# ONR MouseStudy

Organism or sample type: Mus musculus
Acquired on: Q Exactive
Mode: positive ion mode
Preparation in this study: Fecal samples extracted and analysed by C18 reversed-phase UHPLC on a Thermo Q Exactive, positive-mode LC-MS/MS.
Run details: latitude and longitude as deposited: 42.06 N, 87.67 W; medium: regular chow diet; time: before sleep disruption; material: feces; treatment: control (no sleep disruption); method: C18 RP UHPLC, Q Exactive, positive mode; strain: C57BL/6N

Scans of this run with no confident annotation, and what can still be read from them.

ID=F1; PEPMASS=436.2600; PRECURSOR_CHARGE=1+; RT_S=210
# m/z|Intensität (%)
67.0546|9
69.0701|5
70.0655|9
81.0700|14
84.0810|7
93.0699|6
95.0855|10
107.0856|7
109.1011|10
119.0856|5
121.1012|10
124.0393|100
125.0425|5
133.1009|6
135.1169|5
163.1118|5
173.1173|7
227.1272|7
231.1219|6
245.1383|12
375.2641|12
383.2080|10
Fragments with one fitting formula: 135.1169 C10H15+, 133.1009 C10H13+, 119.0856 C9H11+, 109.1011 C8H13+, 107.0856 C8H11+, 95.0855 C7H11+, 93.0699 C7H9+, 84.0810 C5H10N+, 81.0700 C6H9+, 70.0655 C4H8N+, 69.0701 C5H9+, 67.0546 C5H7+. Formula: undetermined. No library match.

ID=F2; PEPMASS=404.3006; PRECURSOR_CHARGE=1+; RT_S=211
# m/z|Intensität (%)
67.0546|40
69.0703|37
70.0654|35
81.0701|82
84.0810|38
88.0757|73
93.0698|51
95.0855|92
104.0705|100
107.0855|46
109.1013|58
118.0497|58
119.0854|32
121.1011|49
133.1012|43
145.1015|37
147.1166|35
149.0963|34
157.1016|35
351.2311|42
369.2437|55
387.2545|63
Ion formula probably C21H42NO6+. This scan alone may not settle the call.
Peaks: 67.0546: C5H7+; 69.0703: C5H9+; 81.0701: C6H9+; 93.0698: C7H9+; 95.0855: C7H11+; 107.0855: C8H11+; 109.1013: C8H13+; 119.0854: C9H11+; 133.1012: C10H13+; 145.1015: C11H13+; 147.1166: C11H15+; 149.0963: C10H13O+; 157.1016: C12H13+

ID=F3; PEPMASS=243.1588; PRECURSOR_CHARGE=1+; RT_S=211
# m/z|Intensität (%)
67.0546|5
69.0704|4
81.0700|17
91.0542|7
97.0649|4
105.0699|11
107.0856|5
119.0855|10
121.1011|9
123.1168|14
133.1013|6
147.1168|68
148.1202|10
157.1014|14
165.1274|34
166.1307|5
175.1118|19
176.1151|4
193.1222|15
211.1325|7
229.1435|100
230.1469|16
Tentatively the lipid FA 12:2;O2 methyl ester (C13H22O4, [M+H]+).
Peaks: 67.0546: C5H7+; 69.0704: C5H9+; 81.0700: C6H9+; 91.0542: C7H7+; 105.0699: C8H9+; 107.0856: C8H11+; 119.0855: C9H11+; 123.1168: C9H15+; 133.1013: C10H13+; 147.1168: C11H15+ (C2H8O4 lost); 157.1014: C12H13+ (CH10O4 lost); 165.1274: C11H17O+ (C2H6O3 lost); 175.1118: C12H15O+ (CH8O3 lost); 193.1222: C12H17O2+ (CH6O2 lost); 211.1325: C12H19O3+ (CH4O lost); 229.1435: C12H21O4+ (CH2 lost)

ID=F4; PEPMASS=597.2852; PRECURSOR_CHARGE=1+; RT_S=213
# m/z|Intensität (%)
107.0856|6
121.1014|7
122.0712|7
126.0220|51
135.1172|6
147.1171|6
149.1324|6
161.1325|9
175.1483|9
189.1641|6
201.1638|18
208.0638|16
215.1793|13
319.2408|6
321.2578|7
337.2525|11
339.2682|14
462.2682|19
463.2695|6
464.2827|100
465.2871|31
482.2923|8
Tentatively Taurochenodeoxycholic acid 3-sulfate, CC(CCC(=O)NCCS(=O)(=O)O)C1CCC2C3C(O)CC4CC(OS(=O)(=O)O)CCC4(C)C3CCC12C or a related isomer (C26H45NO9S2, [M+NH4]+).
Peaks: 107.0856: C8H11+; 126.0220: C2H8NO3S+; 135.1172: C10H15+; 147.1171: C11H15+; 149.1324: C11H17+; 161.1325: C12H17+; 175.1483: C13H19+; 189.1641: C14H21+; 201.1638: C15H21+; 208.0638: C7H14NO4S+; 215.1793: C16H23+; 339.2682: C24H35O+
Possible structures for C26H45NO9S2 [M+NH4]+ (probability): Taurochenodeoxycholic acid 3-sulfate, CC(CCC(=O)NCCS(=O)(=O)O)C1CCC2C3C(O)CC4CC(OS(=O)(=O)O)CCC4(C)C3CCC12C (0.18); Taurochenodeoxycholic acid 7-sulfate, CC(CCC(=O)NCCS(=O)(=O)O)C1CCC2C3C(OS(=O)(=O)O)CC4CC(O)CCC4(C)C3CCC12C (0.04); other (0.78)

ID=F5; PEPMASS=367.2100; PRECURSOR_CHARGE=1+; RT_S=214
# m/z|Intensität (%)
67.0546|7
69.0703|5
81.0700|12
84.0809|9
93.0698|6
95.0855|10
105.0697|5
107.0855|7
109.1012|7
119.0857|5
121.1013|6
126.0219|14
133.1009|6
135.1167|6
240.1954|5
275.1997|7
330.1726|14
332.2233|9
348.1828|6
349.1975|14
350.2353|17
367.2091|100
Fragments with one fitting formula: 135.1167 C10H15+, 133.1009 C10H13+, 119.0857 C9H11+, 109.1012 C8H13+, 107.0855 C8H11+, 105.0697 C8H9+, 95.0855 C7H11+, 93.0698 C7H9+, 84.0809 C5H10N+, 81.0700 C6H9+, 69.0703 C5H9+, 67.0546 C5H7+. Often a marker: 84.0809 (lysine or pipecolate immonium); isomers are possible. Formula: undetermined. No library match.

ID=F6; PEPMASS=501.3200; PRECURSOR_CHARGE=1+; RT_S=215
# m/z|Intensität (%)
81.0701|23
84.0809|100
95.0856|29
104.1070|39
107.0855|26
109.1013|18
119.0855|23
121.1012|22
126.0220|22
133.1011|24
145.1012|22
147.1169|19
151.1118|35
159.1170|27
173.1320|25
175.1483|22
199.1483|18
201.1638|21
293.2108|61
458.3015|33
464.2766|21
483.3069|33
Fragments with one fitting formula: 159.1170 C12H15+, 147.1169 C11H15+, 145.1012 C11H13+, 133.1011 C10H13+, 119.0855 C9H11+, 109.1013 C8H13+, 107.0855 C8H11+, 104.1070 C5H14NO+, 95.0856 C7H11+, 84.0809 C5H10N+, 81.0701 C6H9+. Often a marker: 104.1070 (choline), 84.0809 (lysine or pipecolate immonium); isomers are possible. Ranked ion formulas (unconfirmed): C25H45N2O8+ 0.09. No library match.

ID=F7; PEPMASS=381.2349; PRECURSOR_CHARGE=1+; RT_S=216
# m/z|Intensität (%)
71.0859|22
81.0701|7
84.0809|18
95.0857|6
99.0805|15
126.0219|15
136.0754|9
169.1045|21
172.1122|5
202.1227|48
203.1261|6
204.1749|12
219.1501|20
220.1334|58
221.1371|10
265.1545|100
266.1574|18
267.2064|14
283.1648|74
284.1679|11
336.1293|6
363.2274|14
Fragments with one fitting formula: 172.1122 C12H14N+, 95.0857 C7H11+, 84.0809 C5H10N+, 81.0701 C6H9+, 71.0859 C5H11+. Often a marker: 84.0809 (lysine or pipecolate immonium); isomers are possible. Ranked ion formulas (unconfirmed): C20H33N2O5+ 0.17. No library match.

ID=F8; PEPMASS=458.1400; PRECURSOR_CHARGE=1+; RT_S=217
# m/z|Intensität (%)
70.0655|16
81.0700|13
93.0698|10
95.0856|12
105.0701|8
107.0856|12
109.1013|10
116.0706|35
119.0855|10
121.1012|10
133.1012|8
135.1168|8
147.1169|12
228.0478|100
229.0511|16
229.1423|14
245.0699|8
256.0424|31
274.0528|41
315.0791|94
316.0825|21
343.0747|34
Fragments with one fitting formula: 147.1169 C11H15+, 135.1168 C10H15+, 133.1012 C10H13+, 119.0855 C9H11+, 116.0706 C5H10NO2+, 109.1013 C8H13+, 107.0856 C8H11+, 105.0701 C8H9+, 95.0856 C7H11+, 93.0698 C7H9+, 81.0700 C6H9+, 70.0655 C4H8N+. Often a marker: 70.0655 (proline immonium); isomers are possible. Ranked ion formulas (unconfirmed): C18H24N3O11+ 0.34. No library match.

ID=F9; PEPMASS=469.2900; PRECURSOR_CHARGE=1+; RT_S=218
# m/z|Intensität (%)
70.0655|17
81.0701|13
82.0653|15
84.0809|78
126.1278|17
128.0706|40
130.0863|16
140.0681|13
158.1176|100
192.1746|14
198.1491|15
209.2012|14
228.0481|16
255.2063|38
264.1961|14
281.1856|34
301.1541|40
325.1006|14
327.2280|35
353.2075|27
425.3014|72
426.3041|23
Precursor loses CO2 to 425.3014. Fragments with one fitting formula: 126.1278 C8H16N+, 84.0809 C5H10N+, 82.0653 C5H8N+, 81.0701 C6H9+, 70.0655 C4H8N+. Often a marker: 84.0809 (lysine or pipecolate immonium), 70.0655 (proline immonium); isomers are possible. Ranked ion formulas (unconfirmed): C24H41N2O7+ 0.15. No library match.

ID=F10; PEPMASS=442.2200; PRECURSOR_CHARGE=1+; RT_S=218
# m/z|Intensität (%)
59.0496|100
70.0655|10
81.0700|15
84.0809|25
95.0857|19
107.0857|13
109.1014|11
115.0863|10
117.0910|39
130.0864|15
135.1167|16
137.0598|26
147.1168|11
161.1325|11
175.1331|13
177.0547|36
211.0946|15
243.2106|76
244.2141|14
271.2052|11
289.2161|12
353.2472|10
Fragments with one fitting formula: 161.1325 C12H17+, 147.1168 C11H15+, 135.1167 C10H15+, 115.0863 C5H11N2O+, 109.1014 C8H13+, 107.0857 C8H11+, 95.0857 C7H11+, 84.0809 C5H10N+, 81.0700 C6H9+, 70.0655 C4H8N+, 59.0496 C3H7O+. Often a marker: 84.0809 (lysine or pipecolate immonium); isomers are possible. Formula: undetermined. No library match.

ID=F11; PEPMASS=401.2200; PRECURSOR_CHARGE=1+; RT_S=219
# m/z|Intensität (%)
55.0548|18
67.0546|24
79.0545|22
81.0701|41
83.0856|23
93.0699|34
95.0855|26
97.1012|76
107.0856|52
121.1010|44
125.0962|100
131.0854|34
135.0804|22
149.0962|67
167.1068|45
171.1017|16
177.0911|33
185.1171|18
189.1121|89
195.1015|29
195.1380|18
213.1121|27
C20H33O8+; most likely C20H32O8 as [M+H]+. No structure assigned. This scan alone may not settle the call.
Peaks: 55.0548: C4H7+; 67.0546: C5H7+; 79.0545: C6H7+; 81.0701: C6H9+; 83.0856: C6H11+; 93.0699: C7H9+; 95.0855: C7H11+; 97.1012: C7H13+; 107.0856: C8H11+; 125.0962: C8H13O+; 131.0854: C10H11+; 135.0804: C9H11O+; 149.0962: C10H13O+; 167.1068: C10H15O2+; 171.1017: C9H15O3+; 177.0911: C11H13O2+; 185.1171: C10H17O3+; 189.1121: C9H17O4+; 195.1015: C11H15O3+; 195.1380: C12H19O2+; 213.1121: C11H17O4+

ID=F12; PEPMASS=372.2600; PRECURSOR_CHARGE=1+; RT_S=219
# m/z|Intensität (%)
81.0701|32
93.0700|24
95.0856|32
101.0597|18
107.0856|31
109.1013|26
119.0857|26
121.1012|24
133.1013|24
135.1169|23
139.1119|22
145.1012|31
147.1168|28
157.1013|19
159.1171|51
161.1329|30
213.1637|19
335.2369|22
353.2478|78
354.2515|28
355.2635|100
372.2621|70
Ion formula C24H35O3+; adduct and structure open. Likely class: Steroids and steroid derivatives. What was isolated is the M+1 isotope of that ion.

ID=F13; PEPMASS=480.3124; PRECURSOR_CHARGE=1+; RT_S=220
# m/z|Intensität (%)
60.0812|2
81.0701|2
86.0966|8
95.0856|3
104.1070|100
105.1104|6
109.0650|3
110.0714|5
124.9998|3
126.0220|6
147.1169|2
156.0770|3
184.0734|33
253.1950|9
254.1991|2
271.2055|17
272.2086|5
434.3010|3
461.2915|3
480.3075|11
Tentatively the lipid LPC 15:1 (C23H46NO7P, [M+H]+).
Peaks: 86.0966: C5H12N+; 104.1070: C5H14NO+; 184.0734: C5H15NO4P+; 253.1950: C19H25+; 480.3075: precursor

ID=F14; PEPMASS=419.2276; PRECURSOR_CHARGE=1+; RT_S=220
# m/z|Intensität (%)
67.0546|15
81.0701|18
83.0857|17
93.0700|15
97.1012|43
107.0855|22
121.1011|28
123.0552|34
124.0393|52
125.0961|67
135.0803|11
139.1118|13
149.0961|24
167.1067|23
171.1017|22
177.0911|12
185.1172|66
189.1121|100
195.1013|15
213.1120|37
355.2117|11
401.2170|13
Ion formula probably C20H35O9+. This ion alone may not settle the call.
Peaks: 67.0546: C5H7+; 81.0701: C6H9+; 83.0857: C6H11+; 93.0700: C7H9+; 97.1012: C7H13+; 107.0855: C8H11+; 125.0961: C8H13O+; 135.0803: C9H11O+; 139.1118: C9H15O+; 149.0961: C10H13O+; 167.1067: C10H15O2+; 171.1017: C9H15O3+; 177.0911: C11H13O2+; 185.1172: C10H17O3+; 189.1121: C9H17O4+; 195.1013: C11H15O3+; 213.1120: C11H17O4+; 355.2117: C19H31O6+ (CH2O2 + H2O lost); 401.2170: C20H33O8+ (H2O lost)

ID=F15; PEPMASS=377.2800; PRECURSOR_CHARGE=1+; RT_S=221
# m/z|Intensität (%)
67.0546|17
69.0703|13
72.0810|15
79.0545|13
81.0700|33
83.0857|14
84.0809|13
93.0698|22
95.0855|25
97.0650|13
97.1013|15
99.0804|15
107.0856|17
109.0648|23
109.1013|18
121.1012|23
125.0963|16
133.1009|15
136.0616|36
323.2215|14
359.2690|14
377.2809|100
Ion formula probably C22H37N2O3+.
Peaks: 67.0546: C5H7+; 69.0703: C5H9+; 72.0810: C4H10N+; 79.0545: C6H7+; 81.0700: C6H9+; 83.0857: C6H11+; 84.0809: C5H10N+; 93.0698: C7H9+; 95.0855: C7H11+; 97.0650: C6H9O+; 97.1013: C7H13+; 99.0804: C6H11O+; 107.0856: C8H11+; 109.0648: C7H9O+; 109.1013: C8H13+; 125.0963: C8H13O+; 133.1009: C10H13+; 359.2690: C22H35N2O2+ (H2O lost); 377.2809: precursor

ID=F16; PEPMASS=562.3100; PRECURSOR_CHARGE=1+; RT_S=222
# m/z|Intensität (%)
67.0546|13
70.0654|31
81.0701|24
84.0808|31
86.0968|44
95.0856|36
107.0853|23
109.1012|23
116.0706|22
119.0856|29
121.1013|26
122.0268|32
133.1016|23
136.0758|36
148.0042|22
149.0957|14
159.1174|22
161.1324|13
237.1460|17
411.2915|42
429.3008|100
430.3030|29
Fragments with one fitting formula: 161.1324 C12H17+, 159.1174 C12H15+, 133.1016 C10H13+, 119.0856 C9H11+, 116.0706 C5H10NO2+, 109.1012 C8H13+, 107.0853 C8H11+, 95.0856 C7H11+, 86.0968 C5H12N+, 84.0808 C5H10N+, 81.0701 C6H9+, 70.0654 C4H8N+, 67.0546 C5H7+. Often a marker: 86.0968 (leucine or isoleucine immonium), 84.0808 (lysine or pipecolate immonium), 70.0654 (proline immonium); isomers are possible. Formula: undetermined. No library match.

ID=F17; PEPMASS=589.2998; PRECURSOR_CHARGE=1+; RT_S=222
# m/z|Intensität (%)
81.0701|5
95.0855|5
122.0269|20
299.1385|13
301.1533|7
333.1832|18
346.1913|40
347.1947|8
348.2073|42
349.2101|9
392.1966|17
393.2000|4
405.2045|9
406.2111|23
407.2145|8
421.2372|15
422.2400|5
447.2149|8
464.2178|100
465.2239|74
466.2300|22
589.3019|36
C33H41N4O6+; most likely C33H40N4O6 as [M+H]+. No structure assigned. Likely class: Tetrapyrroles and derivatives.
Peaks: 81.0701: C6H9+; 95.0855: C7H11+; 299.1385: C17H19N2O3+; 301.1533: C17H21N2O3+; 346.1913: C22H24N3O+; 348.2073: C22H26N3O+; 392.1966: C23H26N3O3+; 406.2111: C24H28N3O3+; 447.2149: C28H31O5+; 464.2178: C26H30N3O5+; 465.2239: C28H33O6+; 589.3019: precursor
Possible structures for C33H40N4O6 [M+H]+ (probability): CC=C1C(=CC2=NC(=Cc3[nH]c(CC4NC(=O)C(CC)=C4C)c(C)c3CCC(=O)O)C(CCC(=O)O)=C2C)NC(=O)C1C (in silico) (0.10); other (0.90)

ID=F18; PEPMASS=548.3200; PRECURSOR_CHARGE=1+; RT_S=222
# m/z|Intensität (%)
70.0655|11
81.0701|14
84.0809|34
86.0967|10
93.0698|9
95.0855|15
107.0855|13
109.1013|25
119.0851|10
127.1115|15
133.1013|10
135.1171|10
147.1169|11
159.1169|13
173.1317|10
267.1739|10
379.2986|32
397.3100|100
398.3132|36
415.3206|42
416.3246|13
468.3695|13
Ion formula C27H50NO8S+; adduct and structure open. Likely class: Steroids and steroid derivatives.
Peaks: 81.0701: C6H9+; 93.0698: C7H9+; 95.0855: C7H11+; 107.0855: C8H11+; 109.1013: C8H13+; 119.0851: C9H11+; 127.1115: C8H15O+; 133.1013: C10H13+; 135.1171: C10H15+; 147.1169: C11H15+; 159.1169: C12H15+; 173.1317: C13H17+; 267.1739: C19H23O+; 415.3206: C24H47O3S+; 468.3695: C27H50NO5+ (SO3 lost)

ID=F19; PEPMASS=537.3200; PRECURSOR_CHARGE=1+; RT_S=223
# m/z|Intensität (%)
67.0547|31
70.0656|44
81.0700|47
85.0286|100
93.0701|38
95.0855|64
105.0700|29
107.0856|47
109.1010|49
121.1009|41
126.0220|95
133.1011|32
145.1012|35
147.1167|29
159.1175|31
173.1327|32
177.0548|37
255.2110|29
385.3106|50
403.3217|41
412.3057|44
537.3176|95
Ion formula probably C25H49N2O8S+. This scan alone may not settle the call.
Peaks: 67.0547: C5H7+; 70.0656: C4H8N+; 81.0700: C6H9+; 85.0286: C4H5O2+; 93.0701: C7H9+; 95.0855: C7H11+; 105.0700: C8H9+; 107.0856: C8H11+; 109.1010: C8H13+; 126.0220: C2H8NO3S+; 133.1011: C10H13+; 145.1012: C11H13+; 147.1167: C11H15+; 159.1175: C12H15+; 173.1327: C13H17+; 177.0548: C10H9O3+; 255.2110: C19H27+; 385.3106: C23H45O2S+; 403.3217: C23H47O3S+; 412.3057: C23H42NO5+; 537.3176: precursor
Possible structures for C25H48N2O8S [M+H]+ (probability): C[N+](C)(C)CC(CC(=O)[O-])OC(=O)CCCCCCCCCCCCCCC(=O)NCCS(=O)(=O)O (in silico) (0.14); other (0.86)

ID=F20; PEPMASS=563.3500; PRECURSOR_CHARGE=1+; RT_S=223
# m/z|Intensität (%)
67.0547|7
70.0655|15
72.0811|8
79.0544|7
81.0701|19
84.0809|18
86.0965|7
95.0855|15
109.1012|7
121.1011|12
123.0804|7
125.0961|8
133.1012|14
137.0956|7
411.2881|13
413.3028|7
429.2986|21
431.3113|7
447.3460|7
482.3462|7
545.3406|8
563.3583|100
Precursor loses H2O to 545.3406, C5H8O4 to 431.3113. Fragments with one fitting formula: 133.1012 C10H13+, 109.1012 C8H13+, 95.0855 C7H11+, 86.0965 C5H12N+, 84.0809 C5H10N+, 81.0701 C6H9+, 79.0544 C6H7+, 72.0811 C4H10N+, 70.0655 C4H8N+, 67.0547 C5H7+. Often a marker: 86.0965 (leucine or isoleucine immonium), 84.0809 (lysine or pipecolate immonium), 70.0655 (proline immonium); isomers are possible. Ranked ion formulas (unconfirmed): C34H47N2O5+ 0.16; C27H51N2O10+ 0.10; C31H51N2O5S+ 0.08. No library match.

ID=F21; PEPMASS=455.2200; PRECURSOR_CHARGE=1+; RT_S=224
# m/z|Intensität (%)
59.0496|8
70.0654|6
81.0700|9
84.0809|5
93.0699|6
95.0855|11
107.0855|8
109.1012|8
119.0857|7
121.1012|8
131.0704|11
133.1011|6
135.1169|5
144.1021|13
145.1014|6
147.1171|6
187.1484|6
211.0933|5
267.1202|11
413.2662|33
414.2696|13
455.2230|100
Fragments with one fitting formula: 147.1171 C11H15+, 145.1014 C11H13+, 135.1169 C10H15+, 133.1011 C10H13+, 119.0857 C9H11+, 109.1012 C8H13+, 107.0855 C8H11+, 95.0855 C7H11+, 93.0699 C7H9+, 84.0809 C5H10N+, 81.0700 C6H9+, 70.0654 C4H8N+, 59.0496 C3H7O+. Often a marker: 84.0809 (lysine or pipecolate immonium), 70.0654 (proline immonium); isomers are possible. Formula: undetermined. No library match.

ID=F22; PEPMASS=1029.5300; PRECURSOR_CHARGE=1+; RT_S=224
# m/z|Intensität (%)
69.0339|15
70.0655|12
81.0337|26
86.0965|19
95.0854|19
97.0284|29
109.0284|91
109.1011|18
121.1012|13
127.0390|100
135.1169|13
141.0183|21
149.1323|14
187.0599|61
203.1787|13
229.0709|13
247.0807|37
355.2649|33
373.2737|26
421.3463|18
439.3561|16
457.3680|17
Fragments with one fitting formula: 149.1323 C11H17+, 135.1169 C10H15+, 109.1011 C8H13+, 95.0854 C7H11+, 86.0965 C5H12N+, 70.0655 C4H8N+. Often a marker: 86.0965 (leucine or isoleucine immonium); isomers are possible. Formula: undetermined. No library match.
